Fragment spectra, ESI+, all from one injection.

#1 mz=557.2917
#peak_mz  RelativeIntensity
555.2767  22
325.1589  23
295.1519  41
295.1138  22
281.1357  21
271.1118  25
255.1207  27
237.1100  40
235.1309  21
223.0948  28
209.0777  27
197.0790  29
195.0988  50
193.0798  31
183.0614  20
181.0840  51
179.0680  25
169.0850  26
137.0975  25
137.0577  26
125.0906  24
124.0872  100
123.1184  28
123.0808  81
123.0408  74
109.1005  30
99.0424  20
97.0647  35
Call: Low-mass fragments fit 137.0975 C9H13O+, 123.1184 C9H15+. It comes off at 11.2 min.

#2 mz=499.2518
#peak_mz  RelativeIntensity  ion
499.2494  17  C23H40NaO10+ (precursor)
497.2794  17
497.2358  17
295.1509  33
255.1219  51
253.1397  21  C12H22NaO4+
251.1245  41  C12H20NaO4+
237.1082  41
223.0956  24
221.1120  19
209.0770  31
197.0782  33
195.0996  31
193.0845  31
181.0833  42
179.1053  22
179.0657  22
151.0751  18  C9H11O2+
139.0731  18  C6H12NaO2+
137.0965  29  C9H13O+
137.0575  33
125.0926  19
124.0863  100
123.0801  65
123.0415  61
113.0592  18  C6H9O2+
99.0435  18  C5H7O2+
97.0642  22  C6H9O+
Call: Tentative composition C23H40NaO10+. (p = 0.56). It comes off at 11.0 min.

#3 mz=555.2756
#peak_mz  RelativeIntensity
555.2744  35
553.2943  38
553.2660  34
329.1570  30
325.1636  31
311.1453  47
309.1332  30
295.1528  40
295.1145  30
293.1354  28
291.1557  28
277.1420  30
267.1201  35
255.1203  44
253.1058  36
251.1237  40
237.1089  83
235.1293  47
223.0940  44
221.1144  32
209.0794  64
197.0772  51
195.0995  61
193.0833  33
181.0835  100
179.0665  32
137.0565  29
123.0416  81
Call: Candidate ion formulas, none certain: C26H44NaO11+, score 0.09. It comes off at 12.2 min.

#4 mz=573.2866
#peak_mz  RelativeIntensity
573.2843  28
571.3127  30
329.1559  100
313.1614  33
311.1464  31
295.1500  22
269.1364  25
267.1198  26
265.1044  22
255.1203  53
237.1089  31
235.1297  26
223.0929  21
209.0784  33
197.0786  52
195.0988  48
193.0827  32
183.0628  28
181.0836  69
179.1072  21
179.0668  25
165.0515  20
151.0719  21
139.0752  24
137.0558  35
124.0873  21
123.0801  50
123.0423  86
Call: Candidate ion formulas, none certain: C26H46NaO12+, score 0.09. It comes off at 12.0 min.

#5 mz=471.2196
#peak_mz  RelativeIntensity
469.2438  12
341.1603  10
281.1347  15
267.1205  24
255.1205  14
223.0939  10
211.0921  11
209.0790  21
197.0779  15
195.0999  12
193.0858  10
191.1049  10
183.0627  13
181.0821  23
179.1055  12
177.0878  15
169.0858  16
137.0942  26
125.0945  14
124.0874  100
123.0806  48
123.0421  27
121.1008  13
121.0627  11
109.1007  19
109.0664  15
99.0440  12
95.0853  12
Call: Candidate ion formulas, none certain: C21H36NaO10+, score 0.13. Low-mass fragments fit 109.0664 C7H9O+. It comes off at 11.3 min.

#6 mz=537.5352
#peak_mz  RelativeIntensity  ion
300.3087  4
299.3058  18  C18H39N2O+
283.2822  21
282.2791  100  C18H36NO+
281.2949  17  C18H37N2+
Call: [M+H]+ of C34H68N2O2; a weak lead is N-[2-(hexadecanoylamino)ethyl]hexadecanamide, CCCCCCCCCCCCCCCC(=O)NCCNC(=O)CCCCCCCCCCCCCCC or something close to it. Class: Fatty Acyls. (p = 0.68). It comes off at 11.8 min.
Possible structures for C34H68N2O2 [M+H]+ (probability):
  N-[2-(hexadecanoylamino)ethyl]hexadecanamide, CCCCCCCCCCCCCCCC(=O)NCCNC(=O)CCCCCCCCCCCCCCC: 0.68
  not listed: 0.32

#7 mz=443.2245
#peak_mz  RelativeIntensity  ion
443.2235  28  C20H36NaO9+ (precursor)
441.2435  12
311.1476  18  C14H24NaO6+
295.1490  25  C14H24NaO5+
283.1116  13
279.1539  12  C14H24NaO4+
255.1185  40
253.1393  15  C12H22NaO4+
251.1238  13  C12H20NaO4+
237.1444  15  C12H22NaO3+
237.1086  41
235.1298  22  C12H20NaO3+
223.0935  17
221.1078  12
209.0763  27
197.0779  39
195.0976  19
193.0831  14
183.0628  21
181.0829  39
179.1027  12  C9H16NaO2+
179.0675  20
177.0884  18  C9H14NaO2+
165.0509  14  C7H10NaO3+
164.0794  13
137.0574  24
123.0418  100
121.0637  16
Call: Tentative composition C20H36NaO9+. This scan alone may not settle the call. (p = 0.72). It comes off at 12.3 min.

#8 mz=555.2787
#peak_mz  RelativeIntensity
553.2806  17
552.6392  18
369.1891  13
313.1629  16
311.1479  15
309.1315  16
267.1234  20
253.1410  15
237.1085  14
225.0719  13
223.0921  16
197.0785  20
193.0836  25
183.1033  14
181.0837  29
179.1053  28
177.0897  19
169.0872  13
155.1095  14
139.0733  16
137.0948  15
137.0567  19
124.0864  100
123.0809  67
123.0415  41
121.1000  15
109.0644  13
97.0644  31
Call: Candidate ion formulas, none certain: C26H44NaO11+, score 0.11. It comes off at 11.4 min.

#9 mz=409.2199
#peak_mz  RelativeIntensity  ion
409.2159  18  C20H34NaO7+ (precursor)
407.2346  13
407.2016  17
407.1681  18
351.1794  15
335.1835  17
279.1564  16
237.1086  26
223.0906  12
209.0792  16
195.1033  12
193.0830  13
181.0878  24
179.1058  12
179.0673  24
177.0890  16  C9H14NaO2+
165.0904  14  C10H13O2+
151.1496  18  C11H19+
137.0981  23
125.0597  13  C7H9O2+
124.0865  100
123.1165  13  C9H15+
123.0801  63
123.0423  23
121.1025  35  C9H13+
109.1020  26  C8H13+
97.0641  19  C6H9O+
95.0861  32  C7H11+
Call: Tentative composition C20H34NaO7+. This spectrum alone may not be enough to confirm it. (p = 0.67). It comes off at 11.2 min.

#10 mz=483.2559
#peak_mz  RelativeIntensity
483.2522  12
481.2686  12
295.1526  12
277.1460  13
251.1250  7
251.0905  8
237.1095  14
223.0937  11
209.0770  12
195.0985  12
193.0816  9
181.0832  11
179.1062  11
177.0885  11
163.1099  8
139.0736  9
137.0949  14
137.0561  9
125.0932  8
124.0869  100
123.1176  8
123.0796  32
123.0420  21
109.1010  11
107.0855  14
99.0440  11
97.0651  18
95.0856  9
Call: Low-mass fragments fit 123.1176 C9H15+. It comes off at 11.2 min.

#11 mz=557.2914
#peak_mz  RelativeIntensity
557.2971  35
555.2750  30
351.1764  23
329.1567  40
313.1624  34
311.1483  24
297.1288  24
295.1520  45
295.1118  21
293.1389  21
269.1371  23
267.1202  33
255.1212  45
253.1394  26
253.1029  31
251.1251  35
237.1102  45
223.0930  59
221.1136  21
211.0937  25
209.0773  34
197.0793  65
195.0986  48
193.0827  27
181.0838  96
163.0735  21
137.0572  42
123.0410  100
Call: Candidate ion formulas, none certain: C26H46NaO11+, score 0.10. It comes off at 12.3 min.

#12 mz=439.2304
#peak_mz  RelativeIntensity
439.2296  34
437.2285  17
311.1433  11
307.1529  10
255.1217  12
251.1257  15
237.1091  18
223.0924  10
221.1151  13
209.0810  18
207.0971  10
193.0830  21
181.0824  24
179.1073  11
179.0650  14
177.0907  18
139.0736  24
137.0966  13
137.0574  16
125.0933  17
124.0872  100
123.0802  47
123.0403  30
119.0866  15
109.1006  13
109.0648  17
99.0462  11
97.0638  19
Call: No annotation. It comes off at 11.7 min.

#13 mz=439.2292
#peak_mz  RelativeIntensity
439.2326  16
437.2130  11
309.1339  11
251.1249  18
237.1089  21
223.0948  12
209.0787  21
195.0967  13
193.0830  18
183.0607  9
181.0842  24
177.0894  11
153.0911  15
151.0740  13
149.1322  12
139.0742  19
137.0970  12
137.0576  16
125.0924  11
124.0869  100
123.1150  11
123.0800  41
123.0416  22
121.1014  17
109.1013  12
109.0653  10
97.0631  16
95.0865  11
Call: Low-mass fragments fit 121.1014 C9H13+, 95.0865 C7H11+. It comes off at 11.6 min.

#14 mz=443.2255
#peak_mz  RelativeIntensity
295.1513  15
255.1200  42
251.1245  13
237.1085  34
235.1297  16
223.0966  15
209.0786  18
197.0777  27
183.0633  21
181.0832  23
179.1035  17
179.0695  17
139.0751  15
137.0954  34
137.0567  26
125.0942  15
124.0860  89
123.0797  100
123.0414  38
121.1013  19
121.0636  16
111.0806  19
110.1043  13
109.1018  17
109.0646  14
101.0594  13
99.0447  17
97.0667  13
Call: Candidate ion formulas, none certain: C20H36NaO9+, score 0.14. Low-mass fragments fit 109.1018 C8H13+. It comes off at 11.2 min.

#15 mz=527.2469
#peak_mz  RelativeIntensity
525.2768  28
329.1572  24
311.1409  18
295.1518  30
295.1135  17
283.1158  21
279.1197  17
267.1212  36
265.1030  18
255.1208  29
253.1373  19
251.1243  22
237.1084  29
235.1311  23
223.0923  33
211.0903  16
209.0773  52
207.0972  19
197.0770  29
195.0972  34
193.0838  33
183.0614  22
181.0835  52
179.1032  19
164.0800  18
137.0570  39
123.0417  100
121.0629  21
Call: Candidate ion formulas, none certain: C24H40NaO11+, score 0.12. It comes off at 12.4 min.

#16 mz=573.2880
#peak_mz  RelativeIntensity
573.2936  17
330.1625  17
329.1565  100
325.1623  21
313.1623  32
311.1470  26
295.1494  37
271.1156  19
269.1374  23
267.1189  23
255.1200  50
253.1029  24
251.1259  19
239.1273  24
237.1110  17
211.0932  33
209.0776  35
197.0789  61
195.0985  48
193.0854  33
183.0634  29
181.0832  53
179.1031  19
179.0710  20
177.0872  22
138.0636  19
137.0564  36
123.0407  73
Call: Candidate ion formulas, none certain: C26H46NaO12+, score 0.13. It comes off at 12.2 min.

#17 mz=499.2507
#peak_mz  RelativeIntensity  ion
369.1849  14  C17H30NaO7+
309.1699  18
295.1523  24
255.1185  38
251.1232  21  C12H20NaO4+
237.1111  37
235.1279  15
225.1112  14
223.0949  20
209.0774  28
195.0982  34
183.0617  14
181.0813  30
179.1056  18
179.0672  24
165.0917  17  C10H13O2+
139.0749  26  C8H11O2+
137.0963  38  C9H13O+
137.0572  23
135.1179  15  C10H15+
124.0866  100
123.0808  90
123.0406  46
115.0757  16  C6H11O2+
111.0791  20
109.1016  16  C8H13+
99.0433  21
97.0650  20  C6H9O+
Call: Tentative composition C23H40NaO10+. (p = 0.56). It comes off at 11.5 min.

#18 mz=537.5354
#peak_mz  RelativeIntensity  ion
300.3074  4
299.3051  20  C18H39N2O+
283.2824  19
282.2795  100  C18H36NO+
281.2950  17  C18H37N2+
Call: [M+H]+ of C34H68N2O2; a weak lead is N-[2-(hexadecanoylamino)ethyl]hexadecanamide, CCCCCCCCCCCCCCCC(=O)NCCNC(=O)CCCCCCCCCCCCCCC or something close to it. (p = 0.68). It comes off at 11.8 min.
Possible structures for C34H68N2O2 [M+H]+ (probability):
  N-[2-(hexadecanoylamino)ethyl]hexadecanamide, CCCCCCCCCCCCCCCC(=O)NCCNC(=O)CCCCCCCCCCCCCCC: 0.68
  not listed: 0.32

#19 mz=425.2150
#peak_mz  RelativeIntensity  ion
423.2341  16
295.1512  17
293.1357  10  C14H22NaO5+
277.1389  11  C14H22NaO4+
237.1081  17
209.0815  9
195.0997  11
193.0834  12
183.0649  17
181.0811  13
179.1048  18
179.0676  24
177.0905  11
165.0903  14
163.0732  13  C8H12NaO2+
139.0764  20  C8H11O2+
137.0952  13
137.0555  10
125.0605  9  C7H9O2+
124.0870  100
123.0808  50
123.0418  18
121.1007  16  C9H13+
109.1021  14  C8H13+
107.0872  12  C8H11+
95.0858  8  C7H11+
93.0706  9  C7H9+
83.0832  10
Call: Tentative composition C20H34NaO8+. This spectrum alone may not be enough to confirm it. (p = 0.68). It comes off at 11.5 min.

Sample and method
Organism: Homo sapiens
Instrument: maXis
Study design: Untargeted LC-MS/MS of human fecal swab extracts to test swab collection and wash extraction for a feeding study. Samples are fecal swabs, run with extraction blanks and standard mixes.
Extract: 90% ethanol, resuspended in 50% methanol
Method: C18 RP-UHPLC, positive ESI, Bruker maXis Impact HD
Material: feces (swab extract)
Title: feeding study
